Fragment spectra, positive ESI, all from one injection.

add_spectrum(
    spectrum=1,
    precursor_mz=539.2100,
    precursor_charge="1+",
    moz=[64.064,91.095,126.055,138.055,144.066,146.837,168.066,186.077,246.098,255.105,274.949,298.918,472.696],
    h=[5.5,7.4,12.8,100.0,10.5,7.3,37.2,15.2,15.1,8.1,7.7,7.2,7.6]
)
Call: Peaks explained: 246.098 C10H16NO6+, 168.066 C8H10NO3+, 144.066 C6H10NO3+, 138.055 C7H8NO2+, 126.055 C6H8NO2+. C21H35N2O14+; most likely C21H34N2O14 as [M+H]+. No structure assigned. Likely class: Organooxygen compounds. Observed at 0.6 min.
Ranked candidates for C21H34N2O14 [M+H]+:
  CC(=O)NC1C(OC2C(CO)OC(O)C(NC(C)=O)C2OC(C)C(=O)O)OC(CO)C(O)C1OC(C)=O (in silico) (0.09)
  CC(=O)NC1C(OC2C(CO)OC(O)C(NC(C)=O)C2OC(C)=O)OC(CO)C(O)C1OC(C)C(=O)O (in silico) (0.08)
  (DAG)(NAM)-None, CC(=O)NC1C(OC2C(CO)OC(O)C(NC(C)=O)C2OC(C)C(=O)O)OC(COC(C)=O)C(O)C1O (0.03)
  something else (0.80)

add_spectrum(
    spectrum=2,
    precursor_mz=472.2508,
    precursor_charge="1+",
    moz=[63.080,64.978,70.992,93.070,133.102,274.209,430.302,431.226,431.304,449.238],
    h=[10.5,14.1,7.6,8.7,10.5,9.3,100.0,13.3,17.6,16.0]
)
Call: Small ions: 133.102 C10H13+, 93.070 C7H9+. Observed at 6.8 min.

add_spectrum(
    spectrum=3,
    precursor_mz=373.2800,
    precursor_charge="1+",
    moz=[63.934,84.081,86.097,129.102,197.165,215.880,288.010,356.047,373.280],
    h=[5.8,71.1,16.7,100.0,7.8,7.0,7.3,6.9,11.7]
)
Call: Peaks explained: 197.165 C11H21N2O+, 129.102 C6H13N2O+, 86.097 C5H12N+, 84.081 C5H10N+. Tentatively Leu-Lys-Leu, CC(C)CC(N)C(=O)NC(CCCCN)C(=O)NC(CC(C)C)C(=O)O or a related isomer (C18H36N4O4, [M+H]+). Observed at 2.0 min.

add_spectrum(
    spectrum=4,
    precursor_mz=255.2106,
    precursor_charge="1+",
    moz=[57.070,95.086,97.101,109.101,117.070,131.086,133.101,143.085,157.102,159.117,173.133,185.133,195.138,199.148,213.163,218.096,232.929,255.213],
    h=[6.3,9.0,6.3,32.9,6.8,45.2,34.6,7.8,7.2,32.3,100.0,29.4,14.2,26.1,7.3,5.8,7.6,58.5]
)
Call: Mass differences fit C4H8 to 199.148. Small ions: 173.133 C13H17+, 133.101 C10H13+, 131.086 C10H11+. Formula candidates: C19H27+ 0.84. Observed at 5.8 min.

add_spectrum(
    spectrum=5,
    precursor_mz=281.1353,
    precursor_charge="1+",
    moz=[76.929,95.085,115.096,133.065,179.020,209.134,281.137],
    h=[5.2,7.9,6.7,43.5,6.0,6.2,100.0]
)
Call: Small ions: 95.085 C7H11+. Observed at 4.4 min.

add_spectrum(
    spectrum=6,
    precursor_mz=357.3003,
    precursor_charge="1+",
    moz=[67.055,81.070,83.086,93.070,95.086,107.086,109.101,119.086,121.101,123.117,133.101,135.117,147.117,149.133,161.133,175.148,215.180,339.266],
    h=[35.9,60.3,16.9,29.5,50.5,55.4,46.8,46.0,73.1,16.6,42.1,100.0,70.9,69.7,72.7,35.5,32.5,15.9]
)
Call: Peaks explained: 161.133 C12H17+, 135.117 C10H15+, 121.101 C9H13+. C21H41O4+; most likely C21H40O4 as [M+H]+. No structure assigned. Observed at 6.9 min.

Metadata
Species: Rattus norvegicus
Acquired on: Q Exactive
Preparation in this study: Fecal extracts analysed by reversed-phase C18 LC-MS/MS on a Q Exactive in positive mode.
Treatment: control diet
Setting: normal light-dark cycle
Material: feces
Project: ONR Primary - Rat - fecal
Repository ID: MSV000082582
